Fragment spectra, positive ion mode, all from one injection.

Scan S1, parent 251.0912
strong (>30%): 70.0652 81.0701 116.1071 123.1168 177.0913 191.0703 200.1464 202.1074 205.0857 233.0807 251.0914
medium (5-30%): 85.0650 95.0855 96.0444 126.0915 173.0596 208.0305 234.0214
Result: Mass differences fit H2O to 233.0807, CH2O2 to 205.0857, C2H4O2 to 191.0703, C2H2O3 to 177.0913. Fragments with one fitting formula: 116.1071 C6H14NO+, 96.0444 C5H6NO+, 95.0855 C7H11+, 85.0650 C5H9O+, 81.0701 C6H9+, 70.0652 C4H8N+. Often a marker: 70.0652 (proline immonium); isomers are possible. Retention 2.0 min.

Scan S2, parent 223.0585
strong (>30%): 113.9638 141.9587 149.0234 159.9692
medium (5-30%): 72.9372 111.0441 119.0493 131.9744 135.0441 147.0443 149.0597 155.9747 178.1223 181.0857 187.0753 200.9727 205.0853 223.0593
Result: Best ion formula, uncertain: C9H12NaO5+. Another ion of the same compound would help confirm this. Some main peaks are unassigned, so the spectrum may be mixed. Retention 2.0 min.

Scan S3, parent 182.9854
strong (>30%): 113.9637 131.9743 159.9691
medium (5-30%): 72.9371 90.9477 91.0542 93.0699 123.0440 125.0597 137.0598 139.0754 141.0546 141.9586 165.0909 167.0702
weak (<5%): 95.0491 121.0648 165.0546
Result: Reads as iron adduct ion (FeC5H7N2O2+). A better scan would help confirm this. Retention 2.0 min.

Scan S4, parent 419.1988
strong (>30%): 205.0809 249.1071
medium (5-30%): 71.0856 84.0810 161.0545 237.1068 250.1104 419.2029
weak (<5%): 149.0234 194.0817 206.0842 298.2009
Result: Fragments with one fitting formula: 84.0810 C5H10N+, 71.0856 C5H11+. Retention 2.1 min.

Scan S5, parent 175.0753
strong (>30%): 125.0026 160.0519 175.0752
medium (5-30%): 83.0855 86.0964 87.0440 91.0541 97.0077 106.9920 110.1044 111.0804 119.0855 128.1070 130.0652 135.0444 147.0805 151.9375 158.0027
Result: Mass differences fit CO to 147.0805. Fragments with one fitting formula: 130.0652 C9H8N+, 128.1070 C7H14NO+, 119.0855 C9H11+, 111.0804 C7H11O+, 91.0541 C7H7+, 86.0964 C5H12N+. Often a marker: 130.0652 (indole methylene), 91.0541 (benzyl or tropylium), 86.0964 (leucine or isoleucine immonium); isomers are possible. Retention 2.1 min.

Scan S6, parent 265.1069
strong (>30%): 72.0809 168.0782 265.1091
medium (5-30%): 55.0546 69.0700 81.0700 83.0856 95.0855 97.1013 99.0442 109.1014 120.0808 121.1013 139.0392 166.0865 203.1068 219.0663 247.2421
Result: Fragments with one fitting formula: 139.0392 C7H7O3+, 120.0808 C8H10N+, 109.1014 C8H13+, 99.0442 C5H7O2+, 97.1013 C7H13+, 95.0855 C7H11+, 83.0856 C6H11+, 81.0700 C6H9+, 72.0809 C4H10N+, 69.0700 C5H9+, 55.0546 C4H7+. Retention 2.1 min.

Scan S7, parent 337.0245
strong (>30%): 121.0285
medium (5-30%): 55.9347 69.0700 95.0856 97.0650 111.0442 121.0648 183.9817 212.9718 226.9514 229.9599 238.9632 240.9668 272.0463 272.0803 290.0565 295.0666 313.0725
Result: Reads as iron adduct ion (FeC13H15NO6+). A better scan would help confirm this. Retention 2.1 min.

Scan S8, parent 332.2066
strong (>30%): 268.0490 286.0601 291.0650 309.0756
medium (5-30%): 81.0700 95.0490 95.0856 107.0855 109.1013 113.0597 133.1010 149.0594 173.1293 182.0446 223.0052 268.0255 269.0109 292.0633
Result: Best ion formula, uncertain: C16H30NO6+. A better scan would help confirm this. Some main peaks are unassigned, so the spectrum may be mixed. Retention 2.1 min.

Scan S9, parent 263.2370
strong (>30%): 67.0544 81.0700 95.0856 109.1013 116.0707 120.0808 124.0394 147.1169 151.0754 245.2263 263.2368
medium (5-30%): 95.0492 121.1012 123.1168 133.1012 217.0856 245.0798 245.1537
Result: Mass differences fit H2O to 245.2263. Fragments with one fitting formula: 147.1169 C11H15+, 133.1012 C10H13+, 123.1168 C9H15+, 109.1013 C8H13+, 95.0856 C7H11+, 95.0492 C6H7O+, 81.0700 C6H9+, 67.0544 C5H7+. Retention 2.1 min.

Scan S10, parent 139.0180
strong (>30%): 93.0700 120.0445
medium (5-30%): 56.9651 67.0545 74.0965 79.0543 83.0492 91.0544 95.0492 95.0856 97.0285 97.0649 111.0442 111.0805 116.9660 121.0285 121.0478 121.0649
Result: No annotation. Retention 2.1 min.

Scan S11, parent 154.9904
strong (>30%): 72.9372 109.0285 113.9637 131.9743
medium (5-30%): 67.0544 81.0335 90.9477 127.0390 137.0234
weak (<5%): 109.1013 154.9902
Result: Reads as iron adduct ion (FeC4H7N2O+). Retention 2.1 min.

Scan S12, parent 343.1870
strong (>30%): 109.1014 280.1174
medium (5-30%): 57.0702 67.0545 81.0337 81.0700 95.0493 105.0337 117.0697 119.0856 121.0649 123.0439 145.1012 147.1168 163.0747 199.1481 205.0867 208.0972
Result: Best ion formula, uncertain: C16H27N2O6+. A better scan would help confirm this. Retention 2.1 min.
Assigned peaks: 280.1174 C14H18NO5+ loss of C2H9NO; 208.0972 C11H14NO3+; 199.1481 C15H19+; 163.0747 C10H11O2+; 147.1168 C11H15+; 145.1012 C11H13+; 123.0439 C7H7O2+; 121.0649 C8H9O+; 119.0856 C9H11+; 117.0697 C9H9+; 109.1014 C8H13+; 105.0337 C7H5O+; 95.0493 C6H7O+; 81.0700 C6H9+; 81.0337 C5H5O+; 67.0545 C5H7+; 57.0702 C4H9+

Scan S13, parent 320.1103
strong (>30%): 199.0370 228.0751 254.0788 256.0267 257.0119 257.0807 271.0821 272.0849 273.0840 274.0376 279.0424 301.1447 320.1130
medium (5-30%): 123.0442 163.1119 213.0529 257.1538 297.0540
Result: Best ion formula, uncertain: C14H19NNaO6+. A better scan would help confirm this. Retention 2.1 min.

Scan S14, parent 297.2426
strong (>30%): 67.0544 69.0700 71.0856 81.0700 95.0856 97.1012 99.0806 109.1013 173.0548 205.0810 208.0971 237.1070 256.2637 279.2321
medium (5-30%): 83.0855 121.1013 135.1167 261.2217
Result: Composition C18H33O3+; not identified further. Retention 2.2 min.
Assigned peaks: 279.2321 C18H31O2+ loss of H2O; 261.2217 C18H29O+ loss of 2 H2O; 135.1167 C10H15+; 109.1013 C8H13+; 99.0806 C6H11O+; 97.1012 C7H13+; 95.0856 C7H11+; 83.0855 C6H11+; 81.0700 C6H9+; 71.0856 C5H11+; 69.0700 C5H9+; 67.0544 C5H7+

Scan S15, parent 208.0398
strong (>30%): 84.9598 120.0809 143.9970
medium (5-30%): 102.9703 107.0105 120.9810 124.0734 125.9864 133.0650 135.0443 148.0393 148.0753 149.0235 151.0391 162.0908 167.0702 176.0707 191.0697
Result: Likely inorganic or metal-containing ion. A better scan would help confirm this. Retention 2.2 min.

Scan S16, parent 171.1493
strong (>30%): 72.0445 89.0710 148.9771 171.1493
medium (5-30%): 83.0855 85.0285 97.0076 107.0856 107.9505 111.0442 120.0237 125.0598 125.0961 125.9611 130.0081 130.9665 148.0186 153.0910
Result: Best ion formula, uncertain: C9H19N2O+. Retention 2.2 min.

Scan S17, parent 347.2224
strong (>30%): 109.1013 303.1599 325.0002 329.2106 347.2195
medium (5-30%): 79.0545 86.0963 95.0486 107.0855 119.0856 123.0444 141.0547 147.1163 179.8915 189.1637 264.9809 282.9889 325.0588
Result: Fragments with one fitting formula: 141.0547 C7H9O3+, 123.0444 C7H7O2+, 119.0856 C9H11+, 109.1013 C8H13+, 107.0855 C8H11+, 86.0963 C5H12N+, 79.0545 C6H7+. Retention 2.2 min.

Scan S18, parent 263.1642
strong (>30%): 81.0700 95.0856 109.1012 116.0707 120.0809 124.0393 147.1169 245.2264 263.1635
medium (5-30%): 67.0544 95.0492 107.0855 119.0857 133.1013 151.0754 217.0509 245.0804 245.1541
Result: Mass differences fit H2O to 245.1541. Fragments with one fitting formula: 151.0754 C9H11O2+, 147.1169 C11H15+, 133.1013 C10H13+, 119.0857 C9H11+, 109.1012 C8H13+, 107.0855 C8H11+, 95.0856 C7H11+, 95.0492 C6H7O+, 81.0700 C6H9+, 67.0544 C5H7+. Retention 2.2 min.

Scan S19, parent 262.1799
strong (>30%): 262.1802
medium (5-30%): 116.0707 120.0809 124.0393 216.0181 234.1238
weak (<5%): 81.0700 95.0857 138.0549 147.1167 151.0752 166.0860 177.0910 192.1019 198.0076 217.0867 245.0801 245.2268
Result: Best ion formula, uncertain: C16H24NO2+. Retention 2.2 min.
Assigned peaks: 262.1802 C16H24NO2+ precursor; 192.1019 C11H14NO2+ loss of C5H10; 177.0910 C11H13O2+ loss of C5H11N; 166.0860 C9H12NO2+ loss of C7H12; 151.0752 C9H11O2+; 147.1167 C11H15+; 138.0549 C7H8NO2+; 124.0393 C6H6NO2+; 120.0809 C8H10N+; 116.0707 C5H10NO2+; 95.0857 C7H11+; 81.0700 C6H9+

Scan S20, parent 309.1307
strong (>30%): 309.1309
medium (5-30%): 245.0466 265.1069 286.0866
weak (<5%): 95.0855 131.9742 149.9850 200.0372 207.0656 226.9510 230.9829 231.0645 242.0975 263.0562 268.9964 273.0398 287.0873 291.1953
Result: Composition C14H22NaO6+; not identified further. A better scan would help confirm this. Retention 2.3 min.

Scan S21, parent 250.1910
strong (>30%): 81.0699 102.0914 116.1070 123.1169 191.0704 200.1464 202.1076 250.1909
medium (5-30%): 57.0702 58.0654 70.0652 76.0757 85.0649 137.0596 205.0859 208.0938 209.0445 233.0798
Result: Fragments with one fitting formula: 123.1169 C9H15+, 116.1070 C6H14NO+, 102.0914 C5H12NO+, 85.0649 C5H9O+, 81.0699 C6H9+, 76.0757 C3H10NO+, 70.0652 C4H8N+, 58.0654 C3H8N+, 57.0702 C4H9+. Often a marker: 70.0652 (proline immonium); isomers are possible. Retention 2.3 min.

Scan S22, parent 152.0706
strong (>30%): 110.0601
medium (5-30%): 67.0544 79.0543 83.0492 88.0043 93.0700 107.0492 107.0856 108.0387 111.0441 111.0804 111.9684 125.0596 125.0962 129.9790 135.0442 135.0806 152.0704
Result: C8H10NO2+; most likely C8H9NO2 as [M+H]+. No structure assigned. Retention 2.3 min.
Chance of each structure for C8H9NO2 [M+H]+: Acetaminophen, CC(=O)Nc1ccc(O)cc1 (0.34); 2-Acetamidophenol, CC(=O)Nc1ccccc1O (0.14); 3-Acetamidophenol, CC(=O)Nc1cccc(O)c1 (0.08); none of these (0.44)
Assigned peaks: 152.0704 C8H10NO2+ precursor; 135.0442 C8H7O2+ loss of NH3; 125.0596 C7H9O2+ loss of HCN; 111.0441 C6H7O2+ loss of C2H3N; 110.0601 C6H8NO+ loss of C2H2O; 107.0492 C7H7O+ loss of CH3NO; 93.0700 C7H9+ loss of CHNO2; 83.0492 C5H7O+ loss of C3H3NO; 79.0543 C6H7+ loss of C2H3NO2; 67.0544 C5H7+ loss of C3H3NO2

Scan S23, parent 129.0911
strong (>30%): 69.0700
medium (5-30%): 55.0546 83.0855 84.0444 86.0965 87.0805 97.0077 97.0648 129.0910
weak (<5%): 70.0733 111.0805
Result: Mass differences fit CH2O2 to 83.0855, C2H4O2 to 69.0700. Fragments with one fitting formula: 97.0648 C6H9O+, 87.0805 C5H11O+, 84.0444 C4H6NO+, 83.0855 C6H11+, 69.0700 C5H9+, 55.0546 C4H7+. Retention 2.3 min.

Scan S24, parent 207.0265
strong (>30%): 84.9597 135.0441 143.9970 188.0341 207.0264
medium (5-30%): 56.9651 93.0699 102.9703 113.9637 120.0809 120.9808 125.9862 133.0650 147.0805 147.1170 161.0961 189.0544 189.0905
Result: No annotation. Retention 2.3 min.

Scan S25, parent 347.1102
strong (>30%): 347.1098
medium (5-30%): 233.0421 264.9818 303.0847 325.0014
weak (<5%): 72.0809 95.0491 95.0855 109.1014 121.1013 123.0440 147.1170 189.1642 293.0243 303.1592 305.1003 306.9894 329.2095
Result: Best ion formula, uncertain: C16H20NaO7+. A better scan would help confirm this. Retention 2.3 min.
Chance of each structure for C16H20O7 [M+Na]+: Exserolide I, COc1cc2c(c(O)c1OC)C(=O)OC1CC(CCCO)OC21 (0.10); 12-Hydroxymonocerin, COc1cc2c(c(O)c1OC)C(=O)OC1CC(CC(C)O)OC21 (0.06); Exserolide E, CCC(O)C1CC2OC(=O)c3c(cc(OC)c(OC)c3O)C2O1 (0.03); none of these (0.81)
Assigned peaks: 347.1098 C16H20NaO7+ precursor; 305.1003 C14H18NaO6+ loss of C2H2O; 303.0847 C14H16NaO6+ loss of C2H4O; 233.0421 C10H10NaO5+; 147.1170 C11H15+; 123.0440 C7H7O2+; 109.1014 C8H13+; 95.0855 C7H11+; 95.0491 C6H7O+

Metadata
Source: Alternaria
Instrument: Q Exactive
Study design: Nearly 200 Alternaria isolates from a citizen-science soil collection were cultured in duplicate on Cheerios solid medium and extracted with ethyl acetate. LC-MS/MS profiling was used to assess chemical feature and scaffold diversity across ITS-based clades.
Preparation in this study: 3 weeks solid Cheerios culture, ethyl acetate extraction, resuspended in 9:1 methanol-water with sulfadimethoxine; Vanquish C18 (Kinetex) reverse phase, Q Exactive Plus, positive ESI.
Time: 3 weeks
Material: fungal culture extract
Method: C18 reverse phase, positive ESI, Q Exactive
Extract: ethyl acetate
Study: Chemical and Genetic Fungal Diversity
